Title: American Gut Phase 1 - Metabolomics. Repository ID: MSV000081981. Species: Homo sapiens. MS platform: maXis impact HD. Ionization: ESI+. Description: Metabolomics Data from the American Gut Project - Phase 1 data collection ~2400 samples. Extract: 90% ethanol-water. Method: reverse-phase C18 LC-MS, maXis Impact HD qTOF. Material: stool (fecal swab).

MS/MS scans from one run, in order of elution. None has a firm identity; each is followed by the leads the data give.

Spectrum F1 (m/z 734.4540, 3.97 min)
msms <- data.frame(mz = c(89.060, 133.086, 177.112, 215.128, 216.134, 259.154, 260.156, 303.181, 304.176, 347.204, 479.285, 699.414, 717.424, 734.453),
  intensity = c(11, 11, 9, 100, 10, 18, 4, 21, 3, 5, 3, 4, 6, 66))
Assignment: Ion C33H68NO16+, likely [M+NH4]+ of C33H64O16; structure open.
Fragment ions: 89.060 C4H9O2+; 215.128 C11H19O4+; 259.154 C13H23O5+; 303.181 C15H27O6+; 347.204 C17H31O7+; 717.424 C33H65O16+ loss of NH3; 734.453 C33H68NO16+ precursor

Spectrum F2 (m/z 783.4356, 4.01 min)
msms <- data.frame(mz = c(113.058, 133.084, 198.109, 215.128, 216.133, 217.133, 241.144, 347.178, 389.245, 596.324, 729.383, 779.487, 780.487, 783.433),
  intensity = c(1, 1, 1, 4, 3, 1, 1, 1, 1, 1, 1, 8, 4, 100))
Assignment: Composition C35H68NaO17+; not identified further. Another ion of the same compound would help confirm this.

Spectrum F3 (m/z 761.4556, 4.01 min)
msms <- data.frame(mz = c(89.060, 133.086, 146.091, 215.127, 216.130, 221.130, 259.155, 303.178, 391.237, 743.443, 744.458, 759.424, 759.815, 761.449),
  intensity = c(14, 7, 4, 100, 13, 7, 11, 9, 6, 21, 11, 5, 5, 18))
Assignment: Ion C35H69O17+, likely [M+H]+ of C35H68O17; structure open. This scan alone may not settle the call.
Fragment ions: 89.060 C4H9O2+; 215.127 C11H19O4+; 259.155 C13H23O5+; 743.443 C35H67O16+ loss of H2O; 761.449 C35H69O17+ precursor
Chance of each structure for C35H68O17 [M+H]+: O=C(O)CCCCCCCC(=O)OCCOCCOCCOCCOCCOCCOCCOCCOCCOCCOCCOCCOCCO (in silico): 15%; none of these: 85%

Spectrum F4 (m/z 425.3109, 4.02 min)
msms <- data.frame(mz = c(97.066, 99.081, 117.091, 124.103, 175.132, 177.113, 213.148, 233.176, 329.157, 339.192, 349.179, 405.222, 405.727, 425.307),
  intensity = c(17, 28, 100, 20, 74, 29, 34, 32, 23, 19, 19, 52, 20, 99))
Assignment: [M+H]+ of C21H44O8; probably PPG (7), CC(O)COC(C)COC(C)COC(C)COC(C)COC(C)COC(C)CO or a near isomer.

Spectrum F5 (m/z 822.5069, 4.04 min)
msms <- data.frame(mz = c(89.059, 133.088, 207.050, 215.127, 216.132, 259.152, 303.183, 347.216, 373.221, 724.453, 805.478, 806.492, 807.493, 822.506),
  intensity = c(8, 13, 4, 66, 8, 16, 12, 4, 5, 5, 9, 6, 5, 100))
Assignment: Composition C37H76NO18+; not identified further. This scan alone may not settle the call.
Fragment ions: 89.059 C4H9O2+; 207.050 C7H11O7+; 215.127 C11H19O4+; 303.183 C18H25NO3+•; 373.221 C19H33O7+; 805.478 C37H73O18+ loss of NH3; 822.506 C37H76NO18+ precursor

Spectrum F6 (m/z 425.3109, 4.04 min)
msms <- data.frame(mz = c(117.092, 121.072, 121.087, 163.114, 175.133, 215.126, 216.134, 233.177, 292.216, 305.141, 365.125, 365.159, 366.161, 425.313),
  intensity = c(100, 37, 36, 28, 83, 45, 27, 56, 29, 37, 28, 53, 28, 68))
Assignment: [M+H]+ of C21H44O8, probably PPG (7), CC(O)COC(C)COC(C)COC(C)COC(C)COC(C)COC(C)CO.

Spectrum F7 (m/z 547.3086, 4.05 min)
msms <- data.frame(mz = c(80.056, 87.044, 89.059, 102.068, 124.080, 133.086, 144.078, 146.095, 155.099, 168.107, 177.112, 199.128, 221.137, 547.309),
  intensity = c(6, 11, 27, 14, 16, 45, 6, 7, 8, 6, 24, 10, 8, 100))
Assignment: Best ion formula, uncertain: C27H47O11+. This scan alone may not settle the call.
Fragment ions: 87.044 C4H7O2+; 89.059 C4H9O2+; 221.137 C10H21O5+

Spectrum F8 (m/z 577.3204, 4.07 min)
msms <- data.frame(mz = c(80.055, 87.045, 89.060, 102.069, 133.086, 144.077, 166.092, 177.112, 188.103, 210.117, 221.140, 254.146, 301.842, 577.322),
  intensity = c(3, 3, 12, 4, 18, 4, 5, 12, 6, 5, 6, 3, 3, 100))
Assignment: Best ion formula, uncertain: C28H49O12+. This scan alone may not settle the call.

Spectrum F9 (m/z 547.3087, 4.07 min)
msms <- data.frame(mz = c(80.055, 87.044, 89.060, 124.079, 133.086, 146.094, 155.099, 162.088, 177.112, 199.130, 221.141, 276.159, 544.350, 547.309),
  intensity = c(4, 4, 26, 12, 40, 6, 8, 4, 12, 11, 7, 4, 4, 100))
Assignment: Best ion formula, uncertain: C27H47O11+. This scan alone may not settle the call.
Fragment ions: 87.044 C4H7O2+; 89.060 C4H9O2+; 547.309 C27H47O11+ precursor

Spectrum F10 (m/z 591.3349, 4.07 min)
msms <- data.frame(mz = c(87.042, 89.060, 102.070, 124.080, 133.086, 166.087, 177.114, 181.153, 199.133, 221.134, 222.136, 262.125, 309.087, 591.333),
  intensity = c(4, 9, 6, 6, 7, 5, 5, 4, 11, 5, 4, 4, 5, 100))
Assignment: Low-mass fragments fit 166.087 C9H12NO2+, 89.060 C4H9O2+. No formula scored well. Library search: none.

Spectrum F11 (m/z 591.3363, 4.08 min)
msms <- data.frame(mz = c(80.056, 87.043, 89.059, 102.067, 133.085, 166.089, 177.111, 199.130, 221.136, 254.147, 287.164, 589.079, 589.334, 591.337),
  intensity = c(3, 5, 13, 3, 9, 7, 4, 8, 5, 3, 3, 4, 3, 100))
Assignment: Low-mass fragments fit 89.059 C4H9O2+, 87.043 C4H7O2+. No formula scored well. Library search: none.

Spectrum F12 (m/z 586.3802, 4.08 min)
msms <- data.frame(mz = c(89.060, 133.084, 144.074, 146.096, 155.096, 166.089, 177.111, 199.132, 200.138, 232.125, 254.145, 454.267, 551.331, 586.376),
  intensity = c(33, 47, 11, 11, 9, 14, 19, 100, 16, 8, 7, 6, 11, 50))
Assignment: Ion C27H56NO12+, likely [M+NH4]+ of C27H52O12; structure open. This scan alone may not settle the call.
Fragment ions: 89.060 C4H9O2+; 199.132 C11H19O3+; 586.376 C27H56NO12+ precursor

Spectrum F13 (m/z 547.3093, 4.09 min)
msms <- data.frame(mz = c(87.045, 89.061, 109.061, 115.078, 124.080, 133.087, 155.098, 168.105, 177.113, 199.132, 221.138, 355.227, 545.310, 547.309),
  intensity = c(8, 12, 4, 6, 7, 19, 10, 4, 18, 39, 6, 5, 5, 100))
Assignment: Best ion formula, uncertain: C27H47O11+. This scan alone may not settle the call.

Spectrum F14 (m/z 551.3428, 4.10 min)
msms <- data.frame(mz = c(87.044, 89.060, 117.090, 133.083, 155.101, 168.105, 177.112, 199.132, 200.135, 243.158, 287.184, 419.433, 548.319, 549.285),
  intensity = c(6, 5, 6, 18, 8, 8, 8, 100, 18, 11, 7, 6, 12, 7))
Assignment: Best ion formula, uncertain: C27H51O11+.
Fragment ions: 87.044 C4H7O2+; 89.060 C4H9O2+; 117.090 C6H13O2+; 199.132 C11H19O3+; 243.158 C13H23O4+; 287.184 C15H27O5+

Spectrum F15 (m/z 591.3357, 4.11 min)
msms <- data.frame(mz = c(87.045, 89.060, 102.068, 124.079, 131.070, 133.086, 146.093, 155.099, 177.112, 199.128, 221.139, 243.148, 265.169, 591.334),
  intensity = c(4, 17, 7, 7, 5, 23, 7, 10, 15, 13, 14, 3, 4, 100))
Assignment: Low-mass fragments fit 131.070 C6H11O3+, 89.060 C4H9O2+, 87.045 C4H7O2+. No formula scored well. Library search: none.
